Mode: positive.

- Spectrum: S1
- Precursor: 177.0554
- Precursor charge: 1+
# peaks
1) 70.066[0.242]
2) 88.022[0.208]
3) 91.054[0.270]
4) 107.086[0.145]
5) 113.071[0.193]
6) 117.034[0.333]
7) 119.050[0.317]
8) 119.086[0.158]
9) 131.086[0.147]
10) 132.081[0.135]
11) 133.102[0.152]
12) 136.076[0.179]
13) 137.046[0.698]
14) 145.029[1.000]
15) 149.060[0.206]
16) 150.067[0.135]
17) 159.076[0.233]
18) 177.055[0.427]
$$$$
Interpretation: Precursor loses CO to 149.060, CH4O to 145.029, C2H4O2 to 117.034, C3H2O3 to 91.054. Low-mass fragments fit 113.071 C5H9N2O+, 91.054 C7H7+, 70.066 C4H8N+. Eluted at 3.2 min.

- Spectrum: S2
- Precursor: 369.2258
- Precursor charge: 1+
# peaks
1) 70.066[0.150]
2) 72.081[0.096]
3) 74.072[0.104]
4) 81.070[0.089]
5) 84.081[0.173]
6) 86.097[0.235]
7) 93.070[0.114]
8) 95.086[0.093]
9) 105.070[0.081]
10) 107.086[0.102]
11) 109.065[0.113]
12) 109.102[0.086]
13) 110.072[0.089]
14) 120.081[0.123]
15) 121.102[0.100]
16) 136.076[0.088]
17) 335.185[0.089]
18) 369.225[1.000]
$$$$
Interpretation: Low-mass fragments fit 136.076 C8H10NO+, 121.102 C9H13+, 120.081 C8H10N+, 110.072 C5H8N3+, 109.102 C8H13+, 109.065 C7H9O+, 107.086 C8H11+, 105.070 C8H9+, 95.086 C7H11+, 93.070 C7H9+, 86.097 C5H12N+, 84.081 C5H10N+, 81.070 C6H9+, 74.072 C2H8N3+, 72.081 C4H10N+, 70.066 C4H8N+. Eluted at 2.8 min.

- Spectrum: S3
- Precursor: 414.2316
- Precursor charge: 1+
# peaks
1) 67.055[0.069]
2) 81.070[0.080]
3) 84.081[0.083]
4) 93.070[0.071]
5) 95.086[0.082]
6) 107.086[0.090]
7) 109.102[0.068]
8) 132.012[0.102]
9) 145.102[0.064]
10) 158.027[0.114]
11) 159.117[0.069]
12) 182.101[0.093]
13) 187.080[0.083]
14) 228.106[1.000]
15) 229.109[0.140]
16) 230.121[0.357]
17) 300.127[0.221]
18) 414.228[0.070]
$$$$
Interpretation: Ranked ion formulas (unconfirmed): C21H36NO5S+ (score 0.88, explains 95%). Top candidate: [M+H]+ of C21H35NO5S. Assuming C21H36NO5S+: main product ions: 300.127 C14H22NO4S+, 230.121 C11H20NO2S+, 228.106 C11H18NO2S+, 187.080 C9H15O2S+, 182.101 C10H16NS+, 159.117 C12H15+, 158.027 C6H8NO2S+, 145.102 C11H13+, 132.012 C4H6NO2S+, 109.102 C8H13+, 107.086 C8H11+, 95.086 C7H11+, 93.070 C7H9+, 84.081 C5H10N+, 81.070 C6H9+, 67.055 C5H7+. Eluted at 3.9 min.

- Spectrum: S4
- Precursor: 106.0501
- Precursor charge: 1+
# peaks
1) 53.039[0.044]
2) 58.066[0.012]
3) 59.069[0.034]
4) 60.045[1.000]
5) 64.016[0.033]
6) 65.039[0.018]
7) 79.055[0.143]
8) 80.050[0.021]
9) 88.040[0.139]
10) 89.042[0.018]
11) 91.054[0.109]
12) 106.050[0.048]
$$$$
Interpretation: Likely SERINE, NC(CO)C(=O)O (C3H7NO3, [M+H]+). Likely class: Carboxylic acids and derivatives. Eluted at 3.6 min.
Structure candidates for C3H7NO3 [M+H]+, most likely first: 0.84 SERINE, NC(CO)C(=O)O; 0.16 none of these
Peaks: 60.045 C2H6NO+; 88.040 C3H6NO2+; 106.050 precursor

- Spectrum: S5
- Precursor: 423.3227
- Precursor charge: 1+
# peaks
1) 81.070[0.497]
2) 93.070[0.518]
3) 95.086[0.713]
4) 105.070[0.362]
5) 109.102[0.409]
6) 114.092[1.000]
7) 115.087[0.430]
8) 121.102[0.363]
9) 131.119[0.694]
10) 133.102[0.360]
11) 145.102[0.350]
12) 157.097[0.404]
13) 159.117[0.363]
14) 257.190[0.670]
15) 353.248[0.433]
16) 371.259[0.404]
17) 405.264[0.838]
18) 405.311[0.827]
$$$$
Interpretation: Likely formula C24H42N2O4 ([M+H]+, ion C24H43N2O4+). This scan alone may not settle the call. Eluted at 4.2 min.
Peaks: 81.070 C6H9+; 93.070 C7H9+; 95.086 C7H11+; 105.070 C8H9+; 109.102 C8H13+; 114.092 C6H12NO+; 115.087 C5H11N2O+; 121.102 C9H13+; 131.119 C6H15N2O+; 133.102 C10H13+; 145.102 C11H13+; 157.097 C7H13N2O2+; 159.117 C12H15+; 405.311 C24H41N2O3+

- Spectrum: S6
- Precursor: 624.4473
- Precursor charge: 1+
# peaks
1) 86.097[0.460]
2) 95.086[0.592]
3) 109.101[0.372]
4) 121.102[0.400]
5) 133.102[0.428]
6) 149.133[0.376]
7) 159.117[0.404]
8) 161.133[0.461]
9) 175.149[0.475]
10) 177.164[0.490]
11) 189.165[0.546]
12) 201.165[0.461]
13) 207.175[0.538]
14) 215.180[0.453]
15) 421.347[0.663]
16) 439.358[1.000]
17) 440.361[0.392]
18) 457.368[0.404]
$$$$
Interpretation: Ion formula C35H62NO8+; adduct and structure open. Likely class: Prenol lipids. Eluted at 4.4 min.
Peaks: 95.086 C7H11+; 109.101 C8H13+; 121.102 C9H13+; 133.102 C10H13+; 149.133 C11H17+; 159.117 C12H15+; 161.133 C12H17+; 175.149 C13H19+; 177.164 C13H21+; 189.165 C14H21+; 201.165 C15H21+; 207.175 C14H23O+; 215.180 C16H23+; 457.368 C30H49O3+

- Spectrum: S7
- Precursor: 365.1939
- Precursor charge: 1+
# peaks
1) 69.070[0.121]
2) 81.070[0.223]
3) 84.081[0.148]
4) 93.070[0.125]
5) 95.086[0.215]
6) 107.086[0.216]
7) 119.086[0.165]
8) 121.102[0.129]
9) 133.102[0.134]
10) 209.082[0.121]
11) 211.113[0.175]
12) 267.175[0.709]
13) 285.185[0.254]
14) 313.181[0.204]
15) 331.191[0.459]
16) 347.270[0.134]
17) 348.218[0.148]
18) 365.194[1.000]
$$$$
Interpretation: Low-mass fragments fit 133.102 C10H13+, 121.102 C9H13+, 119.086 C9H11+, 107.086 C8H11+, 95.086 C7H11+, 93.070 C7H9+, 84.081 C5H10N+, 81.070 C6H9+, 69.070 C5H9+. Eluted at 3.4 min.

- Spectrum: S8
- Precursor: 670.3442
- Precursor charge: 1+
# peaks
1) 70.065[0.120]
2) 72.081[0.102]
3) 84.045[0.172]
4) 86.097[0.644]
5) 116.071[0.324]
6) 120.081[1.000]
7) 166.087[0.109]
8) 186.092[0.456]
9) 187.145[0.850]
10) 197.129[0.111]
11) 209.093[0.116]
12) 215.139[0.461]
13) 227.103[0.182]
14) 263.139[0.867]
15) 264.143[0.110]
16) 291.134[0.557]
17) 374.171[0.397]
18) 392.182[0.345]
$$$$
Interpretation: Low-mass fragments fit 120.081 C8H10N+, 116.071 C5H10NO2+, 86.097 C5H12N+, 84.045 C4H6NO+, 72.081 C4H10N+, 70.065 C4H8N+. Eluted at 3.2 min.

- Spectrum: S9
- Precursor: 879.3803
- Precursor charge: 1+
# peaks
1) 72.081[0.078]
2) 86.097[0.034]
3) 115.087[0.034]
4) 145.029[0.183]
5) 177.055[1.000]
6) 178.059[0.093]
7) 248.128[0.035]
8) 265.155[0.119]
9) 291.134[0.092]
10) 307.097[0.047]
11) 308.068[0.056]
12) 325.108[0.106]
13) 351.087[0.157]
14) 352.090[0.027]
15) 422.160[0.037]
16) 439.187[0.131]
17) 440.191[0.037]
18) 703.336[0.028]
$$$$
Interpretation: Ion formula probably C48H55N4O12+. Eluted at 3.8 min.
Peaks: 72.081 C4H10N+; 145.029 C9H5O2+; 177.055 C10H9O3+; 265.155 C14H21N2O3+; 291.134 C15H19N2O4+; 307.097 C19H15O4+; 308.068 C16H10N3O4+; 325.108 C19H17O5+; 351.087 C20H15O6+; 439.187 C24H27N2O6+

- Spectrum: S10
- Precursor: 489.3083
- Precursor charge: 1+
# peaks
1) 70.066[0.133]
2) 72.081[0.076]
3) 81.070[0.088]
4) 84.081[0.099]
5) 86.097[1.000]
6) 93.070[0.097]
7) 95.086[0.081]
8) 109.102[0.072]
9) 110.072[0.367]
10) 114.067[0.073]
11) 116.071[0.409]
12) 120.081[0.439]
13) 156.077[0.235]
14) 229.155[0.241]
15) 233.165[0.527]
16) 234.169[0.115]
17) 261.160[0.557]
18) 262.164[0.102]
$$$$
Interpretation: Ranked ion formulas (unconfirmed): C26H41N4O5+ (score 0.30, explains 100%). Low-mass fragments fit 156.077 C6H10N3O2+, 120.081 C8H10N+, 116.071 C5H10NO2+, 114.067 C4H8N3O+, 110.072 C5H8N3+, 109.102 C8H13+, 95.086 C7H11+, 93.070 C7H9+, 86.097 C5H12N+, 84.081 C5H10N+, 81.070 C6H9+, 72.081 C4H10N+, 70.066 C4H8N+. Eluted at 3.3 min.

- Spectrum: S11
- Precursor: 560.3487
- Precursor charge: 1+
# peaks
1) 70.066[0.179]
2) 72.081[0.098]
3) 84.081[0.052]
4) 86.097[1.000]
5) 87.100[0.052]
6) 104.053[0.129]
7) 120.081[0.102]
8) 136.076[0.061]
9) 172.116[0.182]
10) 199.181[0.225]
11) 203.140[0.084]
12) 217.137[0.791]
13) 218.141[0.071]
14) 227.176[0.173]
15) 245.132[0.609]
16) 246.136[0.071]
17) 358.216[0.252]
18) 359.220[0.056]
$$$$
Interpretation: Ion formula probably C26H50N5O6S+. Eluted at 2.8 min.
Peaks: 70.066 C4H8N+; 72.081 C4H10N+; 84.081 C5H10N+; 86.097 C5H12N+; 104.053 C4H10NS+; 120.081 C8H10N+; 136.076 C8H10NO+; 172.116 C9H18NS+; 199.181 C11H23N2O+; 203.140 C9H19N2O3+; 217.137 C10H21N2OS+; 227.176 C12H23N2O2+; 358.216 C17H32N3O3S+

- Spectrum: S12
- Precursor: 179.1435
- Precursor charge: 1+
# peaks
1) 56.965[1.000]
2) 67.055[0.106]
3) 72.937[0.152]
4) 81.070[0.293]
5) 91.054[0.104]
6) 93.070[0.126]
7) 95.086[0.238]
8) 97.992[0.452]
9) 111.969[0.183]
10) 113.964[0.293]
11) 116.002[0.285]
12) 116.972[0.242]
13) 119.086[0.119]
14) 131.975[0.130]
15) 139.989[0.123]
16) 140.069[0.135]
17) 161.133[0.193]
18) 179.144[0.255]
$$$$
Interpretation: Ion formula probably C12H19O+. Possibly formed in the source. Much of the strong signal is not assigned to this ion. Eluted at 4.7 min.

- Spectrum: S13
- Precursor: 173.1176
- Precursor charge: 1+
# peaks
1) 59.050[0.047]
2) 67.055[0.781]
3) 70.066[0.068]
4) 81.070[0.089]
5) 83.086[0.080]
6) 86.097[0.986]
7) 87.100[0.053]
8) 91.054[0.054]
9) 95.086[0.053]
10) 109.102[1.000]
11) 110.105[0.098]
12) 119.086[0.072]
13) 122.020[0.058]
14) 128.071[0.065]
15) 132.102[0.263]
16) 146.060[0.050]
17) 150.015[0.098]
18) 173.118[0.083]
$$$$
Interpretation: Precursor loses CH2O2 + H2O to 109.102. Low-mass fragments fit 132.102 C6H14NO2+, 128.071 C6H10NO2+, 109.102 C8H13+, 95.086 C7H11+, 83.086 C6H11+, 81.070 C6H9+, 67.055 C5H7+. Eluted at 3.8 min.

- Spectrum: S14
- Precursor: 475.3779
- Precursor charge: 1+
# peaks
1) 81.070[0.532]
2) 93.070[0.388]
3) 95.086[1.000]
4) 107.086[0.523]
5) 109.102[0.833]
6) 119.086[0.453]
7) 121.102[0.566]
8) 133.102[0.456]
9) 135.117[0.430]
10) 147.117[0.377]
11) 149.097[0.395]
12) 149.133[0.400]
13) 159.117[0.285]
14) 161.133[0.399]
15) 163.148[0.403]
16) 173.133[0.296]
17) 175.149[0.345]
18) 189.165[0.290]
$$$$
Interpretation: Low-mass fragments fit 173.133 C13H17+, 163.148 C12H19+, 161.133 C12H17+, 159.117 C12H15+, 149.133 C11H17+, 149.097 C10H13O+, 147.117 C11H15+, 135.117 C10H15+, 133.102 C10H13+, 121.102 C9H13+, 119.086 C9H11+, 109.102 C8H13+, 107.086 C8H11+, 95.086 C7H11+, 93.070 C7H9+, 81.070 C6H9+. Eluted at 4.6 min.

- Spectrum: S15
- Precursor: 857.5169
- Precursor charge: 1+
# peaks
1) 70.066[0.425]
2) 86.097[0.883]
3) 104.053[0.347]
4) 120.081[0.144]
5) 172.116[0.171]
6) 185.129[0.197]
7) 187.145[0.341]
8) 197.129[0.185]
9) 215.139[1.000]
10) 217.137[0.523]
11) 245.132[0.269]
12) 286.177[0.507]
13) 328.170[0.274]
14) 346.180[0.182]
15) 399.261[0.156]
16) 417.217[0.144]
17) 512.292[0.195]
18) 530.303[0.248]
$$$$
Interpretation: Ion formula probably C40H73N8O10S+. Eluted at 3.3 min.
Peaks: 70.066 C4H8N+; 86.097 C5H12N+; 104.053 C4H10NS+; 120.081 C8H10N+; 172.116 C9H18NS+; 185.129 C9H17N2O2+; 187.145 C9H19N2O2+; 215.139 C10H19N2O3+; 217.137 C10H21N2OS+; 286.177 C13H24N3O4+

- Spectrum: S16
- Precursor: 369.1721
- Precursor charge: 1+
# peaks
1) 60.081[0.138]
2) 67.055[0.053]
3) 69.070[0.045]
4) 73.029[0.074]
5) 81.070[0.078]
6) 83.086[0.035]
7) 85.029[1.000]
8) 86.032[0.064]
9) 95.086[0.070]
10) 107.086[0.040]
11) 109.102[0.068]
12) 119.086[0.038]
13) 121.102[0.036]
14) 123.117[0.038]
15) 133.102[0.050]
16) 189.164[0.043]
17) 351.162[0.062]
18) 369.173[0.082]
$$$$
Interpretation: Low-mass fragments fit 109.102 C8H13+, 95.086 C7H11+, 85.029 C4H5O2+, 81.070 C6H9+, 73.029 C3H5O2+, 67.055 C5H7+, 60.081 C3H10N+. Eluted at 4.6 min.

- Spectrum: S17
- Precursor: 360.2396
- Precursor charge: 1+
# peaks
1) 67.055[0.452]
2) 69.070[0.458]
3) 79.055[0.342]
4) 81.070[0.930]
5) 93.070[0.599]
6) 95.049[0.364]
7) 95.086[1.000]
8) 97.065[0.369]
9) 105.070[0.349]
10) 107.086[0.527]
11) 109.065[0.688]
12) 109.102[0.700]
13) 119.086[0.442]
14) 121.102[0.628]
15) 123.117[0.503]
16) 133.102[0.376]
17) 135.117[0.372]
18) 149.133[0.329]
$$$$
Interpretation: Ranked ion formulas (unconfirmed): C18H34NO6+ (score 0.55, explains 100%). Assuming C18H34NO6+: fragments: 149.133 C11H17+, 135.117 C10H15+, 133.102 C10H13+, 123.117 C9H15+, 121.102 C9H13+, 119.086 C9H11+, 109.102 C8H13+, 109.065 C7H9O+, 107.086 C8H11+, 105.070 C8H9+, 97.065 C6H9O+, 95.086 C7H11+, 95.049 C6H7O+, 93.070 C7H9+, 81.070 C6H9+, 79.055 C6H7+, 69.070 C5H9+, 67.055 C5H7+. Eluted at 3.4 min.

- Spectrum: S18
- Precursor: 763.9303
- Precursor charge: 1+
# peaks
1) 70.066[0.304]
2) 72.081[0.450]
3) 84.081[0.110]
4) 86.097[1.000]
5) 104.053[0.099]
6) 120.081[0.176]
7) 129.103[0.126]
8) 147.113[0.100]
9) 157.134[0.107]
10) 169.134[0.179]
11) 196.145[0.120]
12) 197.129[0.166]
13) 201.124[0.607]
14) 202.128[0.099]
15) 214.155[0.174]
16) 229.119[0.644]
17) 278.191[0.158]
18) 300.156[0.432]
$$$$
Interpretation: Low-mass fragments fit 169.134 C9H17N2O+, 157.134 C8H17N2O+, 147.113 C6H15N2O2+, 129.103 C6H13N2O+, 120.081 C8H10N+, 86.097 C5H12N+, 84.081 C5H10N+, 72.081 C4H10N+, 70.066 C4H8N+. Eluted at 3.7 min.

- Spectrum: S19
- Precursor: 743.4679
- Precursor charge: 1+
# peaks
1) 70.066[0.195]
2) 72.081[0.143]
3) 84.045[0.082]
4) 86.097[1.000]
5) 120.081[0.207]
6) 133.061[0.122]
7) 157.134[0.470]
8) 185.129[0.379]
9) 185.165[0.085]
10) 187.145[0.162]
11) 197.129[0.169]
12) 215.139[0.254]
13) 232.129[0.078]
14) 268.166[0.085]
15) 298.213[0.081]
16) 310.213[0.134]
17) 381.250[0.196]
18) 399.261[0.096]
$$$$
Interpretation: Likely formula C34H62N8O10 ([M+H]+, ion C34H63N8O10+). Likely class: Carboxylic acids and derivatives. Eluted at 2.8 min.
Peaks: 70.066 C4H8N+; 72.081 C4H10N+; 84.045 C4H6NO+; 86.097 C5H12N+; 120.081 C8H10N+; 133.061 C4H9N2O3+; 157.134 C8H17N2O+; 185.129 C9H17N2O2+; 185.165 C10H21N2O+; 187.145 C9H19N2O2+; 197.129 C10H17N2O2+; 215.139 C10H19N2O3+; 232.129 C9H18N3O4+; 268.166 C13H22N3O3+; 298.213 C15H28N3O3+; 310.213 C16H28N3O3+

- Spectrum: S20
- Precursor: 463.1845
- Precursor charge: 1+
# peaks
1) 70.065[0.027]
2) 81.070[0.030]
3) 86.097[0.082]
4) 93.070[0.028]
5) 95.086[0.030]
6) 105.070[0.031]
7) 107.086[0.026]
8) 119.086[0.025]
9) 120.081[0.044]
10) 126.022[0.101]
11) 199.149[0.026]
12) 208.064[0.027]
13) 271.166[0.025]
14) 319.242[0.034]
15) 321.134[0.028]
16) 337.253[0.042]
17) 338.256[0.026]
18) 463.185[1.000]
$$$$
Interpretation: Likely Diferuloyl putrescine, COc1cc(C=CC(=O)NCCCCNC(=O)C=Cc2ccc(O)c(OC)c2)ccc1O (C24H28N2O6, [M+Na]+). Likely class: Cinnamic acids and derivatives. Another ion of the same compound would help confirm this. Eluted at 3.2 min.
Peaks: 70.065 C4H8N+; 81.070 C6H9+; 86.097 C5H12N+; 93.070 C7H9+; 95.086 C7H11+; 105.070 C8H9+; 107.086 C8H11+; 119.086 C9H11+; 120.081 C8H10N+; 199.149 C15H19+; 208.064 C13H8N2O+•; 271.166 C13H23N2O4+; 321.134 C17H21O6+; 463.185 precursor

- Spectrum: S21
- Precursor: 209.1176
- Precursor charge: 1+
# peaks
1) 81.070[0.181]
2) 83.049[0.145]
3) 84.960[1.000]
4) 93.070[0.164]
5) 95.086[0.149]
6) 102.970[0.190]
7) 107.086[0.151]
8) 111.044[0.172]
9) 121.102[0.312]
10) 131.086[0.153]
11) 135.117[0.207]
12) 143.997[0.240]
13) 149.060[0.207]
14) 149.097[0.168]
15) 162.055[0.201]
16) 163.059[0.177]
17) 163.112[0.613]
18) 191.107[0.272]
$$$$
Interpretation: Ion formula C12H17O3+; adduct and structure open. Possibly formed in the source. Eluted at 3.0 min.
Peaks: 81.070 C6H9+; 83.049 C5H7O+; 93.070 C7H9+; 95.086 C7H11+; 107.086 C8H11+; 111.044 C6H7O2+; 121.102 C9H13+; 131.086 C10H11+; 135.117 C10H15+; 149.060 C9H9O2+; 149.097 C10H13O+; 163.112 C11H15O+; 191.107 C12H15O2+

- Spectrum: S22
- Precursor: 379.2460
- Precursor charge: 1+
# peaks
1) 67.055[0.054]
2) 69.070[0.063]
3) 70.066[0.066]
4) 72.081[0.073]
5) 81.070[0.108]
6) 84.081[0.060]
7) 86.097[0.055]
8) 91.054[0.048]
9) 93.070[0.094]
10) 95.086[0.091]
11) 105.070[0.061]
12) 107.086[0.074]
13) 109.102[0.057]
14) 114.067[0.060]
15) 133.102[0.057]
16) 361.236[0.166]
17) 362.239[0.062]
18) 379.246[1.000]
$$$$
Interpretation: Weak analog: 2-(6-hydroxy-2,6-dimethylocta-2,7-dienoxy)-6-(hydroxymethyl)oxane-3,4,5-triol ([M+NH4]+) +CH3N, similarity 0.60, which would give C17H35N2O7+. Ranked ion formulas (unconfirmed): C18H31N6O3+ (score 0.89, explains 95%). Top candidate: [M+H]+ of C18H30N6O3. Assuming C18H31N6O3+: main product ions: 361.236 C18H29N6O2+, 133.102 C10H13+, 114.067 C4H8N3O+, 109.102 C8H13+, 107.086 C8H11+, 105.070 C8H9+, 95.086 C7H11+, 93.070 C7H9+, 91.054 C7H7+, 86.097 C5H12N+, 84.081 C5H10N+, 81.070 C6H9+, 72.081 C4H10N+, 70.066 C4H8N+, 69.070 C5H9+, 67.055 C5H7+. Precursor loses H2O to 361.236. Eluted at 3.6 min.

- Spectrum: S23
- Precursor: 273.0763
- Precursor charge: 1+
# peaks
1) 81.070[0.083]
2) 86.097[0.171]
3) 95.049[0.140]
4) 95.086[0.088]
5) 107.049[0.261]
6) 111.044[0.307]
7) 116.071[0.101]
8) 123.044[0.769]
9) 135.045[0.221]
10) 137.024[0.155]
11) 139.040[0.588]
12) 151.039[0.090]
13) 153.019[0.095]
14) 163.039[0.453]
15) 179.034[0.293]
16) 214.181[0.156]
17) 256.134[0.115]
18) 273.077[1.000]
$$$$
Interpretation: Low-mass fragments fit 139.040 C7H7O3+, 123.044 C7H7O2+, 116.071 C5H10NO2+, 111.044 C6H7O2+, 107.049 C7H7O+, 95.049 C6H7O+, 86.097 C5H12N+. Eluted at 2.8 min.

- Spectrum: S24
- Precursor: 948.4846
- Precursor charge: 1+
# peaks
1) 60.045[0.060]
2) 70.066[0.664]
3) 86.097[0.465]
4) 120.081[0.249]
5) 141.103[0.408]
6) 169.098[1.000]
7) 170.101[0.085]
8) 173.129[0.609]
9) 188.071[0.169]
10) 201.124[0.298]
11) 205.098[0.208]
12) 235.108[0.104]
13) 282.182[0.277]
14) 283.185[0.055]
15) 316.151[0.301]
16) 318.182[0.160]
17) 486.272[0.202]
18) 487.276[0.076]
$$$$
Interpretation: Ion formula probably C47H66N9O12+. Eluted at 3.6 min.
Peaks: 60.045 C2H6NO+; 70.066 C4H8N+; 86.097 C5H12N+; 120.081 C8H10N+; 141.103 C7H13N2O+; 169.098 C8H13N2O2+; 173.129 C8H17N2O2+; 188.071 C11H10NO2+; 201.124 C9H17N2O3+; 205.098 C11H13N2O2+; 235.108 C12H15N2O3+; 282.182 C14H24N3O3+; 316.151 C13H22N3O6+; 318.182 C17H24N3O3+

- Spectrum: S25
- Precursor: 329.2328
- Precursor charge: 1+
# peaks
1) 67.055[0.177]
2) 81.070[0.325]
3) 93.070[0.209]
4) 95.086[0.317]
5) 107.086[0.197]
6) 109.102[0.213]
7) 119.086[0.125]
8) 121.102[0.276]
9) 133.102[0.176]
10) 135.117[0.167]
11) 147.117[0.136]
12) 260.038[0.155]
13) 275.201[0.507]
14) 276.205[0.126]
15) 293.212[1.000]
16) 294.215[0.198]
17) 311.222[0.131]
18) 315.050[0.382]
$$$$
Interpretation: Likely formula C18H32O5 ([M+H]+, ion C18H33O5+). Likely class: Fatty Acyls. Eluted at 3.6 min.
Peaks: 67.055 C5H7+; 81.070 C6H9+; 93.070 C7H9+; 95.086 C7H11+; 107.086 C8H11+; 109.102 C8H13+; 119.086 C9H11+; 121.102 C9H13+; 133.102 C10H13+; 135.117 C10H15+; 147.117 C11H15+; 275.201 C18H27O2+; 293.212 C18H29O3+; 311.222 C18H31O4+

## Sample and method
Sample origin: Mus musculus
Instrument: Q Exactive
Preparation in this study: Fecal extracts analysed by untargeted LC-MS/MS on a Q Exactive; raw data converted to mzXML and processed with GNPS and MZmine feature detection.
Sample: material: feces
Title: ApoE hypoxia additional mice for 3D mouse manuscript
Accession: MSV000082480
